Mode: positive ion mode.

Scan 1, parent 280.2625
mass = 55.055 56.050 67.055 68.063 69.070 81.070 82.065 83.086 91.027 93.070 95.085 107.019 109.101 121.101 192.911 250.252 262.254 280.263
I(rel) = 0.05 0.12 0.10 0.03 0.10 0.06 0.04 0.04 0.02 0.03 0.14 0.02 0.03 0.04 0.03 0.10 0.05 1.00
ion = [C4H7+] [C3H6N+] [C5H7+] - [C5H9+] [C6H9+] [C5H8N+] [C6H11+] - [C7H9+] [C7H11+] - [C8H13+] [C9H13+] - [C17H32N+ (loss of CH2O)] [C18H32N+ (loss of H2O)] [precursor]
Best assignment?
A weak lead: SPB 18:2;O2, C18H35NO2, [M+H-H2O]+. Elutes at 331 s.

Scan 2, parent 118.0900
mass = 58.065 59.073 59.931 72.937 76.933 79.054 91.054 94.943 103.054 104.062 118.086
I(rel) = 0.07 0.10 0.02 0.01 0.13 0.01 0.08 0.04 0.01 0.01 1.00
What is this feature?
Unknown. Elutes at 332 s.

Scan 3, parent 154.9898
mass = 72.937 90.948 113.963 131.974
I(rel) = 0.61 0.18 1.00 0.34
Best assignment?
Reads as inorganic or metal-containing ion. Elutes at 333 s.

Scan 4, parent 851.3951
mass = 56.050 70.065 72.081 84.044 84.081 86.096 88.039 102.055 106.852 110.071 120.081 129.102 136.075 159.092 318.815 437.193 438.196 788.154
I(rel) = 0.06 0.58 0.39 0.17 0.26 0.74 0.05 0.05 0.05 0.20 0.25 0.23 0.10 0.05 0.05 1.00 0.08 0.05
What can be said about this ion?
Small ions: 136.075 C8H10NO+, 129.102 C6H13N2O+, 120.081 C8H10N+, 110.071 C5H8N3+, 102.055 C4H8NO2+, 88.039 C3H6NO2+, 86.096 C5H12N+, 84.081 C5H10N+, 84.044 C4H6NO+, 72.081 C4H10N+, 70.065 C4H8N+, 56.050 C3H6N+. Possible markers: 120.081 (phenylalanine immonium), 110.071 (histidine immonium), 86.096 (leucine or isoleucine immonium). Elutes at 334 s.

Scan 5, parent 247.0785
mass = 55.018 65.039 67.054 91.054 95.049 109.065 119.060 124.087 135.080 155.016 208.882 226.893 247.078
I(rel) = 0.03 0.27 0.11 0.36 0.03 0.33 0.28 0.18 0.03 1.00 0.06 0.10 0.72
ion = - [C5H5+] [C5H7+] [C7H7+ from *c1ccc(C)cc1] - [C7H9O+] - - - [C7H7O2S+ from *S(=O)(=O)c1ccc(C)cc1] - - [precursor]
Best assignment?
Likely 1-methyl-4-(4-methylphenyl)sulfonylbenzene, Cc1ccc(S(=O)(=O)c2ccc(C)cc2)cc1 (C14H14O2S, [M+H]+). Elutes at 335 s.
Candidates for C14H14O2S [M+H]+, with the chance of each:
  1-methyl-4-(4-methylphenyl)sulfonylbenzene, Cc1ccc(S(=O)(=O)c2ccc(C)cc2)cc1 (75%)
  not listed (25%)

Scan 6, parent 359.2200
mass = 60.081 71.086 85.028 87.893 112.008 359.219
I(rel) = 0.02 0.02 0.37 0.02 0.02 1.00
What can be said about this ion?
Small ions: 85.028 C4H5O2+, 71.086 C5H11+. Possible markers: 85.028 (the acylcarnitine marker). Elutes at 335 s.

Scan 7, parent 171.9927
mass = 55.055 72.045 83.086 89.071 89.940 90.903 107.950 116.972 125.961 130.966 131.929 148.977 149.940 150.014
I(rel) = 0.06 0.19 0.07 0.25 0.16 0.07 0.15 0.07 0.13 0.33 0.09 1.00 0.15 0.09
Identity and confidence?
Reads as inorganic or metal-containing ion. Elutes at 336 s.

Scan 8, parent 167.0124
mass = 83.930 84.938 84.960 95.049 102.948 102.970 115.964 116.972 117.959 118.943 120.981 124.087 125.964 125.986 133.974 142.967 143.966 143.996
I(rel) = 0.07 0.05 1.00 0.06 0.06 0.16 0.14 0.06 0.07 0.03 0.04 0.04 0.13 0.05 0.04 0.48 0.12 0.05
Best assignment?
Reads as inorganic or metal-containing ion. Elutes at 337 s.

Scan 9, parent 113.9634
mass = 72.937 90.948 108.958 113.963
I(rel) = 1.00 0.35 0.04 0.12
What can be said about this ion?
Likely iron adduct ion: FeC2H4NO+. Elutes at 337 s.

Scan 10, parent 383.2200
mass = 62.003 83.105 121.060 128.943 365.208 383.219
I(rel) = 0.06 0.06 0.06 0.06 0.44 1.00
ion = - - - - [C22H30NaO3+ (loss of H2O)] [precursor]
What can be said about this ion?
Ion formula probably C22H32NaO4+. This scan alone may not settle the call. Elutes at 338 s.

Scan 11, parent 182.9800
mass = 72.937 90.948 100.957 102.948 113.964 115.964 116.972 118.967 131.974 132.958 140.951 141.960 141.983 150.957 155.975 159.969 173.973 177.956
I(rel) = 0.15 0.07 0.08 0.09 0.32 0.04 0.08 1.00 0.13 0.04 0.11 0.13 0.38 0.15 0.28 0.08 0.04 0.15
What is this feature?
Reads as inorganic or metal-containing ion. Elutes at 339 s.

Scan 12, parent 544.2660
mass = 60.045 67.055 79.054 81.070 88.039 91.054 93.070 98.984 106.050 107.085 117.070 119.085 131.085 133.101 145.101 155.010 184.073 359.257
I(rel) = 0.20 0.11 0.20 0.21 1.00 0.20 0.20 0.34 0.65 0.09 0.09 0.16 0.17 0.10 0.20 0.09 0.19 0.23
ion = [C2H6NO+] [C5H7+] [C6H7+] [C6H9+] [C3H6NO2+] [C7H7+] [C7H9+] [H4O4P+] [C3H8NO3+] [C8H11+] [C9H9+] [C9H11+] [C10H11+] [C10H13+] [C11H13+] [C3H8O5P+] [C5H15NO4P+] [C23H35O3+]
Identity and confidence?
Probably LPS 20:5, C26H42NO9P, as [M+H]+. Elutes at 342 s.

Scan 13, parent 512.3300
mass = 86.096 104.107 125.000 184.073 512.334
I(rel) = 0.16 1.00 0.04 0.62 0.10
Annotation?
Small ions: 104.107 C5H14NO+, 86.096 C5H12N+. Possible markers: 104.107 (choline). Elutes at 344 s.

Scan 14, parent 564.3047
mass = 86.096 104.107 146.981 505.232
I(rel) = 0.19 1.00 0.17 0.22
ion = [C5H12N+] [C5H14NO+] [C2H5NaO4P+] [C25H39NaO7P+ (loss of C3H9N)]
Identity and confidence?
A weak lead: LPC 20:5, C28H48NO7P, [M+Na]+. Elutes at 345 s.

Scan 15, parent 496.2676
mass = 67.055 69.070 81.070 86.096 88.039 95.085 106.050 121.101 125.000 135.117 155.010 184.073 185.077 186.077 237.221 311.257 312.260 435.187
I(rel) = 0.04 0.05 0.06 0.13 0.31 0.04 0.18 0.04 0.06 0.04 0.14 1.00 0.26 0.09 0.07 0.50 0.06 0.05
ion = - [C5H9+] [C6H9+] [C5H12N+] [C3H6NO2+] - [C3H8NO3+] [C9H13+] [C2H6O4P+] [C10H15+] [C3H8O5P+] [C5H15NO4P+] - - [C16H29O+] [C19H35O3+] - -
What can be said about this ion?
A weak lead: LPS 16:1, C22H42NO9P, [M+H]+. Elutes at 345 s.

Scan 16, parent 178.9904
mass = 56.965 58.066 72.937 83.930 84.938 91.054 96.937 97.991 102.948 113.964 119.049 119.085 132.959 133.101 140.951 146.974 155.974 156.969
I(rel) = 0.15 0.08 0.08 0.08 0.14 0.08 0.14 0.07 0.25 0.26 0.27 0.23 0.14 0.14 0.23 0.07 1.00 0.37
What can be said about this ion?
Reads as inorganic or metal-containing ion. Elutes at 346 s.

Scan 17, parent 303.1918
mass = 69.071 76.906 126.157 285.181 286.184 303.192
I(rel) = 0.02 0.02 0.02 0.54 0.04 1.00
ion = - - - [C17H26NaO2+ (loss of H2O)] - [precursor]
Best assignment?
Ion formula probably C17H28NaO3+. Elutes at 347 s.

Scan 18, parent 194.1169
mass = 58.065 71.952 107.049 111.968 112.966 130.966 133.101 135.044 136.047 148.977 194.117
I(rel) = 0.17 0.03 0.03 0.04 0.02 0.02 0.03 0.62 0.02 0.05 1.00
ion = [C3H8N+] - [C7H7O+ (loss of C4H9NO)] - - - [C10H13+ (loss of CH3NO2)] [C8H7O2+ (loss of C3H9N)] - - [precursor]
Identity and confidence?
[M]+ of C11H16NO2; best candidate, uncertain: (4-carboxyphenyl)methyl-trimethylazanium, C[N+](C)(C)Cc1ccc(C(=O)O)cc1. Elutes at 348 s.
Candidates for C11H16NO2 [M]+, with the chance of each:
  (4-carboxyphenyl)methyl-trimethylazanium, C[N+](C)(C)Cc1ccc(C(=O)O)cc1 (56%)
  (3-carboxyphenyl)methyl-trimethylazanium, C[N+](C)(C)Cc1cccc(C(=O)O)c1 (6%)
  not listed (38%)

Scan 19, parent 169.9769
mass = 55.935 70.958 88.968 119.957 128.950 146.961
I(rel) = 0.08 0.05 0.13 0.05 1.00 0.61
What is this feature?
Reads as inorganic or metal-containing ion. Elutes at 349 s.

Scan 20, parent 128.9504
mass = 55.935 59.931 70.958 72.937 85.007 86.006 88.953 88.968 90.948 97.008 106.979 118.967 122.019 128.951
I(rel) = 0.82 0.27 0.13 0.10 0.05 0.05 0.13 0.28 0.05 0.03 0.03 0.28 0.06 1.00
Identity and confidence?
Reads as inorganic or metal-containing ion. Elutes at 352 s.

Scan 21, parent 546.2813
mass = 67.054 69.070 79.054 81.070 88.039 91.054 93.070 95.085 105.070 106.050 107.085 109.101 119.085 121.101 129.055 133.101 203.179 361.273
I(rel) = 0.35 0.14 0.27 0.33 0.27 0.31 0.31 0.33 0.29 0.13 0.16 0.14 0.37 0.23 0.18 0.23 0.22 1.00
ion = [C5H7+] [C5H9+] [C6H7+] [C6H9+] [C3H6NO2+] [C7H7+] [C7H9+] [C7H11+] [C8H9+] [C3H8NO3+] [C8H11+] [C8H13+] [C9H11+] [C9H13+] [C6H9O3+] [C10H13+] [C15H23+] [C23H37O3+]
Best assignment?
A weak lead: LPS 20:4, C26H44NO9P, [M+H]+. Elutes at 353 s.

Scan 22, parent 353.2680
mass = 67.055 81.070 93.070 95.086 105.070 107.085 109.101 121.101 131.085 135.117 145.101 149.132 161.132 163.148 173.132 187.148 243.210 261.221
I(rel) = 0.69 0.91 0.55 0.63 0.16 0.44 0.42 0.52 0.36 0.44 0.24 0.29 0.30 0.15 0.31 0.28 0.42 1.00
ion = [C5H7+] [C6H9+] [C7H9+] [C7H11+] [C8H9+] [C8H11+] [C8H13+] [C9H13+] [C10H11+] [C10H15+] [C11H13+] [C11H17+] [C12H17+] [C12H19+] [C13H17+] [C14H19+] [C18H27+] [C18H29O+ (loss of C3H8O3)]
What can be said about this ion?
A weak lead: MG 18:3, C21H36O4, [M+H]+. Elutes at 354 s.

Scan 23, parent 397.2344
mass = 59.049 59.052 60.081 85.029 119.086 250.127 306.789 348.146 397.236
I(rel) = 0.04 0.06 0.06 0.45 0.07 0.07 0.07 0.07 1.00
ion = [C3H7O+] - - [C4H5O2+] [C9H11+] - - - [precursor]
What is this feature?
Ion formula probably C23H34NaO4+. Elutes at 355 s.
Candidates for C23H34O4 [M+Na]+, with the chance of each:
  C=C1C(=O)C23C4CC5C(C)(C)CCC(O)C5(C)C2CCC1C3OC(C)(C)O4 (30%)
  not listed (70%)

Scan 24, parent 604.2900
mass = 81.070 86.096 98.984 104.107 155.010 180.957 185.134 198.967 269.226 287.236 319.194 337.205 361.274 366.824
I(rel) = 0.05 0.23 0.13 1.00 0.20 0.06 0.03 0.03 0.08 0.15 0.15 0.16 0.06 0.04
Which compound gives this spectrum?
Small ions: 104.107 C5H14NO+, 86.096 C5H12N+, 81.070 C6H9+. Possible markers: 104.107 (choline), 86.096 (leucine or isoleucine immonium). Elutes at 355 s.

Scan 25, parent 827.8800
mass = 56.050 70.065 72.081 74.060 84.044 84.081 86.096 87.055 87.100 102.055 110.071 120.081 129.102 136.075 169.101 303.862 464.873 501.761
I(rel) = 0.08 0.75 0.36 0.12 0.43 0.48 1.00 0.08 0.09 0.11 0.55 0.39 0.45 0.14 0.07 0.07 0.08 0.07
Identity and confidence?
Small ions: 169.101 C13H13+, 120.081 C8H10N+, 110.071 C5H8N3+, 102.055 C4H8NO2+, 87.055 C3H7N2O+, 86.096 C5H12N+, 84.081 C5H10N+, 84.044 C4H6NO+, 74.060 C3H8NO+, 72.081 C4H10N+, 70.065 C4H8N+, 56.050 C3H6N+. Possible markers: 120.081 (phenylalanine immonium), 110.071 (histidine immonium), 86.096 (leucine or isoleucine immonium). Elutes at 357 s.

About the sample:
Organism: Mus musculus
Instrument: Q Exactive
Preparation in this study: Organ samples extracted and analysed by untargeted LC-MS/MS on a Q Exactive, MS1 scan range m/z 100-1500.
This injection: material: lung; sex: female
Study: ABX 3D Mouse Plates 22-28
Accession: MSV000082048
